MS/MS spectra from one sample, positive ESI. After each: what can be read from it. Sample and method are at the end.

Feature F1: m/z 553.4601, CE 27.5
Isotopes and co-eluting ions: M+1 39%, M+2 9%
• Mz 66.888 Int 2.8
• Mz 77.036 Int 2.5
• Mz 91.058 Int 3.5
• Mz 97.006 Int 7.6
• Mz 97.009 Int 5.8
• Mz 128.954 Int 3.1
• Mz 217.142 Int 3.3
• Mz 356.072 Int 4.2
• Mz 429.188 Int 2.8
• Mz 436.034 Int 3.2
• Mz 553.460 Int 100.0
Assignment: The ion is C35H62NaO3+. This ion alone may not settle the call. Elutes at 18.9 min.

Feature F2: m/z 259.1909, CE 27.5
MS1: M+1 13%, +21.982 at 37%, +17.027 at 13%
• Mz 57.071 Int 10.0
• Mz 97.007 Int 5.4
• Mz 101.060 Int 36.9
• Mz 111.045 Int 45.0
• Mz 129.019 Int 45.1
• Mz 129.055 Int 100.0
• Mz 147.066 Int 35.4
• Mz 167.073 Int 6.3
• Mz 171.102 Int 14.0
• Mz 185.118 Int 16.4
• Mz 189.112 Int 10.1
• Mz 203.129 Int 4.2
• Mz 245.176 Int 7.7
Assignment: C14H27O4+; most likely C14H26O4 as [M+H]+. No structure assigned. Likely class: Fatty Acyls. Elutes at 18.9 min.
Ranked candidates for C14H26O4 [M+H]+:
- Diisobutyl adipate, CC(C)COC(=O)CCCCC(=O)OCC(C)C, p=0.30
- dibutyladipate, CCCCOC(=O)CCCCC(=O)OCCCC, p=0.21
- something else, p=0.49
Annotated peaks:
- 57.071 C4H9+
- 101.060 C5H9O2+
- 111.045 C6H7O2+
- 129.055 C6H9O3+
- 147.066 C6H11O4+
- 171.102 C9H15O3+ loss of C5H12O
- 185.118 C10H17O3+ loss of C4H10O
- 189.112 C9H17O4+ loss of C5H10
- 203.129 C10H19O4+ loss of C4H8
- 245.176 C13H25O4+ loss of CH2

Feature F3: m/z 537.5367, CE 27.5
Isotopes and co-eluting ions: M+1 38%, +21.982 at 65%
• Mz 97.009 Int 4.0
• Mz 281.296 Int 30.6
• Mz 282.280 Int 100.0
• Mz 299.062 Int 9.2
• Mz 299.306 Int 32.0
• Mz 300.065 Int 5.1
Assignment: Ion formula probably C34H69N2O2+. The call may need more than this one scan. Elutes at 18.9 min.
Ranked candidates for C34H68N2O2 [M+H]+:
- N-[2-(hexadecanoylamino)ethyl]hexadecanamide, CCCCCCCCCCCCCCCC(=O)NCCNC(=O)CCCCCCCCCCCCCCC, p=0.48
- something else, p=0.52
Annotated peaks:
- 281.296 C18H37N2+
- 282.280 C18H36NO+
- 299.306 C18H39N2O+

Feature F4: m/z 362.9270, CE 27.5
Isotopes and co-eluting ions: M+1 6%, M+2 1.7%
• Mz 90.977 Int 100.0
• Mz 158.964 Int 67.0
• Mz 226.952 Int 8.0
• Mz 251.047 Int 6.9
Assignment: Likely salt cluster ion: C5H5O10Na6+. Elutes at 18.9 min.

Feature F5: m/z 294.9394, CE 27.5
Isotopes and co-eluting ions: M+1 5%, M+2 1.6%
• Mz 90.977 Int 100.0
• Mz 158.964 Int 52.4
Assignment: Likely inorganic or metal-containing ion. Elutes at 18.9 min.

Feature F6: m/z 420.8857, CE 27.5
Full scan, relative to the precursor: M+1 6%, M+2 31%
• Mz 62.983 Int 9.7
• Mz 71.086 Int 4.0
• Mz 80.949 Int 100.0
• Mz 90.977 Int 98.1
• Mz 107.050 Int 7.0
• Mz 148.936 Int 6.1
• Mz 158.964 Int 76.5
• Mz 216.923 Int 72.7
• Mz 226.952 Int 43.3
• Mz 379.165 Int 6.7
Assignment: Likely inorganic or metal-containing ion. Elutes at 18.9 min.

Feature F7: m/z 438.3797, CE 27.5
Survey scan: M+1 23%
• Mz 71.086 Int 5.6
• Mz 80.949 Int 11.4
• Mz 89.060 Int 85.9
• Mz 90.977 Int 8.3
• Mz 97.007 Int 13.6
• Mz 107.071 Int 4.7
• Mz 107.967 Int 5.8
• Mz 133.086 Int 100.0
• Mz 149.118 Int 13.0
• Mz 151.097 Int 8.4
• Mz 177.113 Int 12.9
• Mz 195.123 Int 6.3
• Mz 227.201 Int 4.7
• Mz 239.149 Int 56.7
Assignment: C23H52NO6+; most likely C23H48O6 as [M+NH4]+. No structure assigned. Likely class: Organooxygen compounds. Elutes at 19.0 min.
Ranked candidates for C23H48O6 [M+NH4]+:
- 2-[2-[2-[2-(2-tridecoxyethoxy)ethoxy]ethoxy]ethoxy]ethanol, CCCCCCCCCCCCCOCCOCCOCCOCCOCCO, p=0.30
- CCCCCCCCCCCC(C)OCCOCCOCCOCCOCCO (in silico), p=0.07
- something else, p=0.63
Annotated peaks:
- 71.086 C5H11+
- 107.071 C4H11O3+
- 149.118 C7H17O3+
- 151.097 C6H15O4+
- 195.123 C8H19O5+
- 227.201 C14H27O2+
- 239.149 C10H23O6+

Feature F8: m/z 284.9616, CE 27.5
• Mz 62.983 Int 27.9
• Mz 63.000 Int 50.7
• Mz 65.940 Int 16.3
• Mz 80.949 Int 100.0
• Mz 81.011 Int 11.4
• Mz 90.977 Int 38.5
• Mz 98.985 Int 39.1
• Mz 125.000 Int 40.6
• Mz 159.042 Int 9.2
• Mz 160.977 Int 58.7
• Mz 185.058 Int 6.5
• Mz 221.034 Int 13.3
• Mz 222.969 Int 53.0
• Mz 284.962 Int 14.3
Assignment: [M+H]+ of C6H12Cl3O4P: Tris(2-chloroethyl) phosphate, O=P(OCCCl)(OCCCl)OCCCl. The spectrum may be mixed. Elutes at 19.0 min.

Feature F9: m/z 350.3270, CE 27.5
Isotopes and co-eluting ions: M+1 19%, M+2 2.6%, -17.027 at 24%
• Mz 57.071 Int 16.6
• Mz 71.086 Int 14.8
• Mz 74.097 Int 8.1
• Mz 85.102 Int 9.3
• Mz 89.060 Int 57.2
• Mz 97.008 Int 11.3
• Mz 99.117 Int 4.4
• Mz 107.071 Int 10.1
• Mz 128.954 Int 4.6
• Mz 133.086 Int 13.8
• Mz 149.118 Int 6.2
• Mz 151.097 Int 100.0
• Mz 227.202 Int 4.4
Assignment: Tentatively 2-[2-(2-tridecoxyethoxy)ethoxy]ethanol, CCCCCCCCCCCCCOCCOCCOCCO or a related isomer (C19H40O4, [M+NH4]+). Likely class: Organooxygen compounds. Elutes at 19.0 min.
Ranked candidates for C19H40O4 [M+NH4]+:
- 2-[2-(2-tridecoxyethoxy)ethoxy]ethanol, CCCCCCCCCCCCCOCCOCCOCCO, p=0.56
- 2-[2-[2-(11-methyldodecoxy)ethoxy]ethoxy]ethanol, CC(C)CCCCCCCCCCOCCOCCOCCO, p=0.07
- something else, p=0.37
Annotated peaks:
- 57.071 C4H9+
- 71.086 C5H11+
- 85.102 C6H13+
- 99.117 C7H15+
- 107.071 C4H11O3+
- 149.118 C7H17O3+
- 151.097 C6H15O4+

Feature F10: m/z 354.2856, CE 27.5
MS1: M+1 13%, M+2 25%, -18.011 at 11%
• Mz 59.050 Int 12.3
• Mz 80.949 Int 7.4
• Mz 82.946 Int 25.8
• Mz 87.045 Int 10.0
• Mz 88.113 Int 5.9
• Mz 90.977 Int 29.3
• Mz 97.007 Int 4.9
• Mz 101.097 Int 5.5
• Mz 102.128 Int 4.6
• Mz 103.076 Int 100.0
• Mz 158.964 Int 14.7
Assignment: [M+NH4]+ of C17H36O6; best candidate, uncertain: CCCCOCCOCCOCOCCOCCOCCCC. Elutes at 19.0 min.
Ranked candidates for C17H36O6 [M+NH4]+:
- CCCCOCCOCCOCOCCOCCOCCCC, p=0.61
- something else, p=0.39
Annotated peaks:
- 59.050 C3H7O+
- 87.045 C4H7O2+
- 101.097 C6H13O+
- 103.076 C5H11O2+

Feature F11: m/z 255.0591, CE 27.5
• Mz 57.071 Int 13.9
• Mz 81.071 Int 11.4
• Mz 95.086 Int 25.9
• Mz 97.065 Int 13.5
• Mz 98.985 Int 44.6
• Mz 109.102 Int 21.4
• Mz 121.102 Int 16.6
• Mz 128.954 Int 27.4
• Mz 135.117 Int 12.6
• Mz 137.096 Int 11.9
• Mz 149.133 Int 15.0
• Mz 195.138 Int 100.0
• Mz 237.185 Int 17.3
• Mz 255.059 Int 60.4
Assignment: Not annotated. The spectrum may be mixed. Elutes at 19.0 min.

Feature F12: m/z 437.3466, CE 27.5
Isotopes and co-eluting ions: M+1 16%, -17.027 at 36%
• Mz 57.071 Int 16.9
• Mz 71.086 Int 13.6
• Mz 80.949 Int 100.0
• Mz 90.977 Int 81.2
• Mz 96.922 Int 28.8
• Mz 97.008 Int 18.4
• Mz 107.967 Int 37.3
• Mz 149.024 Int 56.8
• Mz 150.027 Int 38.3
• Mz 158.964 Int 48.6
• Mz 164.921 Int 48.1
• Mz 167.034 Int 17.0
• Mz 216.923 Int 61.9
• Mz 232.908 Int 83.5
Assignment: The ion is C26H46NO4+. What was isolated is the M+1 isotope of that ion. Elutes at 19.0 min.

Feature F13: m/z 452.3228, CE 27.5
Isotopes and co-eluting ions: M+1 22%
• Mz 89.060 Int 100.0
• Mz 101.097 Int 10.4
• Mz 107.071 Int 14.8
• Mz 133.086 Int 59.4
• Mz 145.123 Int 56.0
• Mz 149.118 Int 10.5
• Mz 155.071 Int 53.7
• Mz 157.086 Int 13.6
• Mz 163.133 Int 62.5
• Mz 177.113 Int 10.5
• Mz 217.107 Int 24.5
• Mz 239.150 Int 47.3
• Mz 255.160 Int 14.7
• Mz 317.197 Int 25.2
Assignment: Likely Bis[2-(2-butoxyethoxy)ethyl] hexandioate, CCCCOCCOCCOC(=O)CCCCC(=O)OCCOCCOCCCC (C22H42O8, [M+NH4]+). Elutes at 19.0 min.
Ranked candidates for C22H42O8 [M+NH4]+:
- Bis[2-(2-butoxyethoxy)ethyl] hexandioate, CCCCOCCOCCOC(=O)CCCCC(=O)OCCOCCOCCCC, p=0.72
- something else, p=0.28
Annotated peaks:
- 89.060 C4H9O2+
- 101.097 C6H13O+ (*CCOCCCC)
- 107.071 C4H11O3+
- 133.086 C6H13O3+
- 145.123 C8H17O2+ (*CCOCCOCCCC)
- 149.118 C7H17O3+
- 155.071 C8H11O3+
- 157.086 C8H13O3+
- 163.133 C8H19O3+ (*OCCOCCOCCCC)
- 177.113 C8H17O4+
- 217.107 C10H17O5+
- 239.150 C10H23O6+

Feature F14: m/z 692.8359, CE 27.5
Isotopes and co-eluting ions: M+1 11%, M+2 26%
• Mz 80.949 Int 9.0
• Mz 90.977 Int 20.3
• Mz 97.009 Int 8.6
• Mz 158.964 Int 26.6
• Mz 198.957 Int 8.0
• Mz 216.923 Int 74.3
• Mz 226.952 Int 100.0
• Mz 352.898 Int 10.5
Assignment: Likely inorganic or metal-containing ion. Elutes at 19.0 min.

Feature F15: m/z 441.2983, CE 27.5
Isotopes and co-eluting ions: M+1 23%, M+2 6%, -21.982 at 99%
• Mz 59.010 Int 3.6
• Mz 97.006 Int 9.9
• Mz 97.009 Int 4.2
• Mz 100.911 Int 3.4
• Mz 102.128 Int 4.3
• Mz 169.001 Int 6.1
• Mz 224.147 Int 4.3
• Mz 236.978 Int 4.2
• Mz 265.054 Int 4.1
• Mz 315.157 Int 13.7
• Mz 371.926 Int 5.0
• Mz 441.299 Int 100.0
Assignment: Ion formula probably C26H42NaO4+. The call may need more than this one scan. Elutes at 19.0 min.

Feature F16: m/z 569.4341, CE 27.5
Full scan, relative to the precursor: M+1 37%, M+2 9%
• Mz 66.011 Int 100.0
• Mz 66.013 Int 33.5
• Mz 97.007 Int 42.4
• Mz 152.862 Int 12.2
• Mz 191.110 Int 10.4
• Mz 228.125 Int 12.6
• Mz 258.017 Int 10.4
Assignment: The ion is C35H62KO3+. This ion alone may not settle the call. Elutes at 19.0 min.

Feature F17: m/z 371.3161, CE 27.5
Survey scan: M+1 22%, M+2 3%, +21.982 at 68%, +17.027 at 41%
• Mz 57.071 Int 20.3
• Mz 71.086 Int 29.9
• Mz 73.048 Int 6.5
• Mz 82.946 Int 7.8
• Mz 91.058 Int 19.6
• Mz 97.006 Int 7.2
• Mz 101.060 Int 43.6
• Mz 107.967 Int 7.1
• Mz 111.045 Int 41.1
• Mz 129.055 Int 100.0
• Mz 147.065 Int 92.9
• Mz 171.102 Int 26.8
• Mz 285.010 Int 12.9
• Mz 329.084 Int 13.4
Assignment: Likely Di(2-ethylhexyl) adipate, CCCCC(CC)COC(=O)CCCCC(=O)OCC(CC)CCCC (C22H42O4, [M+H]+). Likely class: Fatty Acyls. Elutes at 19.0 min.
Ranked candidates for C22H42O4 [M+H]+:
- Di(2-ethylhexyl) adipate, CCCCC(CC)COC(=O)CCCCC(=O)OCC(CC)CCCC, p=0.85
- something else, p=0.15
Annotated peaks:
- 57.071 C4H9+ (*CCCC)
- 71.086 C5H11+
- 101.060 C5H9O2+
- 111.045 C6H7O2+
- 129.055 C6H9O3+
- 147.065 C6H11O4+
- 171.102 C9H15O3+

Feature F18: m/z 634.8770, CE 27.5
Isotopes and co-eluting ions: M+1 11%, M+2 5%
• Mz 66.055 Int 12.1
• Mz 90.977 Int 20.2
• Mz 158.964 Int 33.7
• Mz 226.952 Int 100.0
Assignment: Likely inorganic or metal-containing ion. Elutes at 19.0 min.

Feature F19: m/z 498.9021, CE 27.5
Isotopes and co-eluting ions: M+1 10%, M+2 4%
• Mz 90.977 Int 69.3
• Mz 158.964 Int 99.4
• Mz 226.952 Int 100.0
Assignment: Likely salt cluster ion: C7H3O10F6Na6+. Elutes at 19.1 min.

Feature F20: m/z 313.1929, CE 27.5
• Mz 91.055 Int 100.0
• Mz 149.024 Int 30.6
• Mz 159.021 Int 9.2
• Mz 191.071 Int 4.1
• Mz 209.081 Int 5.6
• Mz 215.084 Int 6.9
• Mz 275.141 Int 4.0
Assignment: Low-mass fragments fit 91.055 C7H7+. Often a marker: 91.055 (benzyl or tropylium); isomers are possible. Formula candidates: C17H30O3P+, score 0.13. The spectrum may be mixed. Elutes at 19.1 min.

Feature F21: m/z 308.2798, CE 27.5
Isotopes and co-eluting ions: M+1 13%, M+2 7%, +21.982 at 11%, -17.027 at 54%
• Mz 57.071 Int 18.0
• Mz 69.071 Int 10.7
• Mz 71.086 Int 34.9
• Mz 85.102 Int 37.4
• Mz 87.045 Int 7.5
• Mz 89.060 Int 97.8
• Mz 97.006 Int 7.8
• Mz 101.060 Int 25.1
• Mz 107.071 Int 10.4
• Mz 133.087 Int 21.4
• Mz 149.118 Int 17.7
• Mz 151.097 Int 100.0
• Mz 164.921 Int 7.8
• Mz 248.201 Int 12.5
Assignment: Tentatively 2-[2-(2-decoxyethoxy)ethoxy]ethanol, CCCCCCCCCCOCCOCCOCCO or a related isomer (C16H34O4, [M+NH4]+). Likely class: Organooxygen compounds. Elutes at 19.1 min.
Ranked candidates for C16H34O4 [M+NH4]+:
- 2-[2-(2-decoxyethoxy)ethoxy]ethanol, CCCCCCCCCCOCCOCCOCCO, p=0.39
- 2-[2-(2-decan-2-yloxyethoxy)ethoxy]ethanol, CCCCCCCCC(C)OCCOCCOCCO, p=0.18
- something else, p=0.43
Annotated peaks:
- 57.071 C4H9+
- 69.071 C5H9+
- 71.086 C5H11+
- 85.102 C6H13+
- 87.045 C4H7O2+
- 101.060 C5H9O2+
- 107.071 C4H11O3+
- 149.118 C7H17O3+
- 151.097 C6H15O4+

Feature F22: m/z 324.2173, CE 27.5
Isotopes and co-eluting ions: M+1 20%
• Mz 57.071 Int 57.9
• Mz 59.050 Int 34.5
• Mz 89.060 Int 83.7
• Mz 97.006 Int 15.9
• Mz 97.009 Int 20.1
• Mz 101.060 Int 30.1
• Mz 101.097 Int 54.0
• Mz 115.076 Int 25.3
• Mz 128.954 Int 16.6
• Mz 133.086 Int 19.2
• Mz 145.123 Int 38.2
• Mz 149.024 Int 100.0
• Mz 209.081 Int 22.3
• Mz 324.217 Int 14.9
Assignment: Tentatively Dipentyl phthalate, CCCCCOC(=O)c1ccccc1C(=O)OCCCCC or a related isomer (C18H26O4, [M+NH4]+). Elutes at 19.1 min.
Annotated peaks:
- 57.071 C4H9+
- 59.050 C3H7O+
- 101.060 C5H9O2+
- 101.097 C6H13O+
- 115.076 C6H11O2+
- 145.123 C8H17O2+
- 149.024 C8H5O3+
- 209.081 C11H13O4+
- 324.217 C18H30NO4+ precursor

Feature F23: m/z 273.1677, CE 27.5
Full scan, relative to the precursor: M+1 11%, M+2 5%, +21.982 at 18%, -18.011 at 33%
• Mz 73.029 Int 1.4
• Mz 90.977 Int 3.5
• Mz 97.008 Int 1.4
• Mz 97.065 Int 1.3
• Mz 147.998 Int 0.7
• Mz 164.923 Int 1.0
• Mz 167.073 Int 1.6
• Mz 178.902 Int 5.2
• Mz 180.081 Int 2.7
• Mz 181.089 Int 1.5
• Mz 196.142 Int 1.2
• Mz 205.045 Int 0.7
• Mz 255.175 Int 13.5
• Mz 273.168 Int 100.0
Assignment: The ion is C12H26NaO5+. This ion alone may not settle the call. Elutes at 19.1 min.

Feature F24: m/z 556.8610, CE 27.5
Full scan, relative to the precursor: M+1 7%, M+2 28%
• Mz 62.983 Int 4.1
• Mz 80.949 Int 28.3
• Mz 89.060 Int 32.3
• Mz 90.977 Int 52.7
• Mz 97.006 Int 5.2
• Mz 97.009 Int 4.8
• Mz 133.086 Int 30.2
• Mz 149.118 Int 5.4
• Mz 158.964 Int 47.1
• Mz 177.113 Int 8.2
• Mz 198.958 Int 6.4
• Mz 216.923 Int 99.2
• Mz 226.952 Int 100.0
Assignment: Likely inorganic or metal-containing ion. Elutes at 19.1 min.

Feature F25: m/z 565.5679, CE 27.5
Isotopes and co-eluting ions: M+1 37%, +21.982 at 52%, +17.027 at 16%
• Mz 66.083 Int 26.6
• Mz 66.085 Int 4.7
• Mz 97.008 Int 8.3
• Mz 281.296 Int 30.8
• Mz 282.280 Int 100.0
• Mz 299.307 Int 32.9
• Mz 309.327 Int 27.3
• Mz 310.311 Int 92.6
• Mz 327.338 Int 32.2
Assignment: [M+H]+ of C36H72N2O2; probably N-[2-(hexadecanoylamino)ethyl]octadecanamide, CCCCCCCCCCCCCCCCCC(=O)NCCNC(=O)CCCCCCCCCCCCCCC or a near isomer. Elutes at 19.1 min.
Ranked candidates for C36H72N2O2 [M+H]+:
- N-[2-(hexadecanoylamino)ethyl]octadecanamide, CCCCCCCCCCCCCCCCCC(=O)NCCNC(=O)CCCCCCCCCCCCCCC, p=0.72
- something else, p=0.28
Annotated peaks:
- 281.296 C18H37N2+
- 282.280 C18H36NO+
- 299.307 C18H39N2O+
- 309.327 C20H41N2+
- 310.311 C20H40NO+
- 327.338 C20H43N2O+

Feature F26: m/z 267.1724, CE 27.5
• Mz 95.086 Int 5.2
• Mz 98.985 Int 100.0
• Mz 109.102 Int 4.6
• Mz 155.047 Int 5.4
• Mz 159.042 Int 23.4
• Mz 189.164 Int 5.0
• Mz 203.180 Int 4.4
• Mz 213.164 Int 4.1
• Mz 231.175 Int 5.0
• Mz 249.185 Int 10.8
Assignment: [M+H]+ of C12H27O4P; probably Tributyl phosphate, CCCCOP(=O)(OCCCC)OCCCC or a near isomer. The spectrum may be mixed. Elutes at 19.2 min.
Ranked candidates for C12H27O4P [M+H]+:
- Tributyl phosphate, CCCCOP(=O)(OCCCC)OCCCC, p=0.38
- Triisobutyl phosphate, CC(C)COP(=O)(OCC(C)C)OCC(C)C, p=0.04
- something else, p=0.58
Annotated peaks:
- 95.086 C7H11+
- 98.985 H4O4P+
- 109.102 C8H13+
- 155.047 C4H12O4P+

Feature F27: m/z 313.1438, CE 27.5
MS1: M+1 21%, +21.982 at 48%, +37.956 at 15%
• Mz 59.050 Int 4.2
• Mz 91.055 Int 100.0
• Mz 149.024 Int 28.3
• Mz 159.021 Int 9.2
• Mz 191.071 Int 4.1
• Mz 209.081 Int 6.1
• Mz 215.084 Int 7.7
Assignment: [M+H]+ of C19H20O4; probably Benzyl butyl phthalate, CCCCOC(=O)c1ccccc1C(=O)OCc1ccccc1 or a near isomer. Likely class: Benzene and substituted derivatives. Elutes at 19.2 min.
Ranked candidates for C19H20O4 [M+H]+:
- Benzyl butyl phthalate, CCCCOC(=O)c1ccccc1C(=O)OCc1ccccc1, p=0.83
- something else, p=0.17
Annotated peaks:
- 59.050 C3H7O+
- 91.055 C7H7+
- 149.024 C8H5O3+
- 191.071 C11H11O3+
- 209.081 C11H13O4+

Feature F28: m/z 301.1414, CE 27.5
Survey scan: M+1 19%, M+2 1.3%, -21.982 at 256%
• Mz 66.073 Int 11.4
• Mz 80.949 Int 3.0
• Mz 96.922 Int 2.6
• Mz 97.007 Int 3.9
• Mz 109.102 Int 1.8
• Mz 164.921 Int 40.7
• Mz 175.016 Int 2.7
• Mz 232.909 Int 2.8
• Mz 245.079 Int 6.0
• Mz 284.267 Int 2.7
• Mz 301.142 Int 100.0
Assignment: Ion formula probably C16H22NaO4+. A better scan would help confirm this. Elutes at 19.2 min.

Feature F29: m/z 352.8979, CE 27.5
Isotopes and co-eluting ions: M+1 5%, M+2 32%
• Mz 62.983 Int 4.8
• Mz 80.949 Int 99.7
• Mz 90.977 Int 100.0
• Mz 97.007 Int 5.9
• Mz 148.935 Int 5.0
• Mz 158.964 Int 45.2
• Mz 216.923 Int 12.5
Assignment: Likely inorganic or metal-containing ion. Elutes at 19.2 min.

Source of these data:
Organism or sample type: Homo sapiens
Acquired on: Thermo Q Exactive Orbitrap
This injection: strain: TERT-hWA; time: day 6; treatment: adipogenic differentiation cocktail; method: ACN phase; reversed phase C18; positive mode; material: Adipocyte spheroids; extract: ACN phase
Data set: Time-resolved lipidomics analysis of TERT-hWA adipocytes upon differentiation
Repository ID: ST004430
